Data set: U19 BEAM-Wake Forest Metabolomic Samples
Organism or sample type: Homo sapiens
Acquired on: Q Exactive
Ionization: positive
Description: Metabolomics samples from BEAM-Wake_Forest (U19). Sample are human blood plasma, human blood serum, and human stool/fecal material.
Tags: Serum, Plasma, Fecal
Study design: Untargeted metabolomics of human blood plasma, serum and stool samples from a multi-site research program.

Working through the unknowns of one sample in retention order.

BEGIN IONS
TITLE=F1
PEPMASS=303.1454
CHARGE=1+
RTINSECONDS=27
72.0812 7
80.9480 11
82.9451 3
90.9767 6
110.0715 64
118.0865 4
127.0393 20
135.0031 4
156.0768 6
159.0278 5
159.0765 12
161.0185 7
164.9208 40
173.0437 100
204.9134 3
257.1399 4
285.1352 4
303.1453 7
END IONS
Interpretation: Ion formula probably C15H19N4O3+. Much of the strong signal is not assigned to this ion.

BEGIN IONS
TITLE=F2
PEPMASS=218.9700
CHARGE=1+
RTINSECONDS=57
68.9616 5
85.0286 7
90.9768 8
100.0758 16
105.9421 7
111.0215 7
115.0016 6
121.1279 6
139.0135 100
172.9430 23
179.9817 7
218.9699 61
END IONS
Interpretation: Neutral losses: SO3 to 139.0135.

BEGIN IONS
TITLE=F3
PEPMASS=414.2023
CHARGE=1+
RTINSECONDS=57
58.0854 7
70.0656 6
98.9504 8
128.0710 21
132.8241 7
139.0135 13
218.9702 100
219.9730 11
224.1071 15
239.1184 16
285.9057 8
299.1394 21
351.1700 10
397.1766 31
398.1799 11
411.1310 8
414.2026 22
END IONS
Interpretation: Neutral losses: NH3 to 397.1766. Low-mass fragments fit 128.0710 C6H10NO2+, 70.0656 C4H8N+.

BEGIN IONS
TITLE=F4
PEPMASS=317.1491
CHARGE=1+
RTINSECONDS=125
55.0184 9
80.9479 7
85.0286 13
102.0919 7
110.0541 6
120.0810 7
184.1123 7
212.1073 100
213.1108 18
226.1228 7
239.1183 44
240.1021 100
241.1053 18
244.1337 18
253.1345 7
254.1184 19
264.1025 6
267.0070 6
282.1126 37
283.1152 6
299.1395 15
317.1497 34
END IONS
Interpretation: Ion formula probably C17H21N2O4+.
Assigned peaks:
55.0184 = C3H3O+
85.0286 = C4H5O2+
102.0919 = C5H12NO+
120.0810 = C8H10N+
184.1123 = C13H14N+
212.1073 = C14H14NO+
226.1228 = C15H16NO+ (loss of C2H5NO3)
239.1183 = C15H15N2O+ (loss of C2H6O3)
240.1021 = C15H14NO2+ (loss of C2H7NO2)
244.1337 = C15H18NO2+ (loss of C2H3NO2)
253.1345 = C16H17N2O+ (loss of CH2O2 + H2O)
254.1184 = C16H16NO2+ (loss of CH5NO2)
264.1025 = C17H14NO2+ (loss of 2 H2O + NH3)
282.1126 = C17H16NO3+ (loss of H2O + NH3)
299.1395 = C17H19N2O3+ (loss of H2O)
317.1497 = C17H21N2O4+ precursor

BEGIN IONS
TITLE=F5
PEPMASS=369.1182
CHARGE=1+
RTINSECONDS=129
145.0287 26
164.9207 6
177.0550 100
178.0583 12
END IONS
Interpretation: Likely 4-Feruloylquinic acid, COc1cc(C=CC(=O)OC2C(O)CC(O)(C(=O)O)CC2O)ccc1O or a close isomer (C17H20O9, [M+H]+).
Assigned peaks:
145.0287 = C9H5O2+
177.0550 = C10H9O3+
Possible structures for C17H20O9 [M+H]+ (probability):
3-O-Feruloylquinic acid, COc1cc(C=CC(=O)OC2CC(O)(C(=O)O)CC(O)C2O)ccc1O, p=0.30
4-Feruloylquinic acid, COc1cc(C=CC(=O)OC2C(O)CC(O)(C(=O)O)CC2O)ccc1O, p=0.16
Methyl chlorogenate, COC(=O)C1(O)CC(O)C(O)C(OC(=O)C=Cc2ccc(O)c(O)c2)C1, p=0.05
other, p=0.49

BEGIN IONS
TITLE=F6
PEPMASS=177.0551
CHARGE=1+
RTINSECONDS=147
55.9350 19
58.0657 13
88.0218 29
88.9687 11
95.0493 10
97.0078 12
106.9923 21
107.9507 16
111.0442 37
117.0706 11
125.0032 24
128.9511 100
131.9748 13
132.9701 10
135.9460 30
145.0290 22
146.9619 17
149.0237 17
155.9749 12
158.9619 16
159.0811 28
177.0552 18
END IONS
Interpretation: Ion formula C10H9O3+; adduct and structure open. A better scan would help confirm this. Much of the strong signal is not assigned to this ion.

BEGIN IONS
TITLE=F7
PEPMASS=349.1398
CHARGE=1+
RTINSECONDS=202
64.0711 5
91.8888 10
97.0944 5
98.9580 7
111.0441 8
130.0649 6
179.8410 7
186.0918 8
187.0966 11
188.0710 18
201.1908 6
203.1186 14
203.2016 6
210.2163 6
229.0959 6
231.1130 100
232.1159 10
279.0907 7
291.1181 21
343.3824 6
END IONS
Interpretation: Low-mass fragments fit 111.0441 C6H7O2+. Formula candidates: C17H21N2O6+ (score 0.37, explains 41%).

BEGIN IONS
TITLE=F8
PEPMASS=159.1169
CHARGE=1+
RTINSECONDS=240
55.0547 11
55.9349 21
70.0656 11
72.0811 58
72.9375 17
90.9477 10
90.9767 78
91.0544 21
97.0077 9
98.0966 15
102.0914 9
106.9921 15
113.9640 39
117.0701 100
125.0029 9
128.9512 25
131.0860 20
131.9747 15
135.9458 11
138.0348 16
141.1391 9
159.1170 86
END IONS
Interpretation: Neutral losses: C2H4 to 131.0860, C3H6 to 117.0701, C5H8 to 91.0544. Low-mass fragments fit 131.0860 C10H11+, 117.0701 C9H9+, 91.0544 C7H7+, 55.0547 C4H7+. Possible markers: 91.0544 (benzyl or tropylium).

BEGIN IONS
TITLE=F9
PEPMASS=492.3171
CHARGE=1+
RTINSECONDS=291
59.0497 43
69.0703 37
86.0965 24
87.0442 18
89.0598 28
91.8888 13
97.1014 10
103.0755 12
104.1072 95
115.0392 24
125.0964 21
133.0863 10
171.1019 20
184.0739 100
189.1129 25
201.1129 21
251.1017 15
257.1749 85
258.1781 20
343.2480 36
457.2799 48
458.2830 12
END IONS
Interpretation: Neutral losses: H2O + NH3 to 457.2799. Low-mass fragments fit 171.1019 C9H15O3+, 133.0863 C6H13O3+, 125.0964 C8H13O+, 115.0392 C5H7O3+, 104.1072 C5H14NO+, 103.0755 C5H11O2+, 97.1014 C7H13+, 89.0598 C4H9O2+, 87.0442 C4H7O2+, 86.0965 C5H12N+, 69.0703 C5H9+, 59.0497 C3H7O+. Possible markers: 104.1072 (choline), 89.0598 (polyethylene glycol unit).
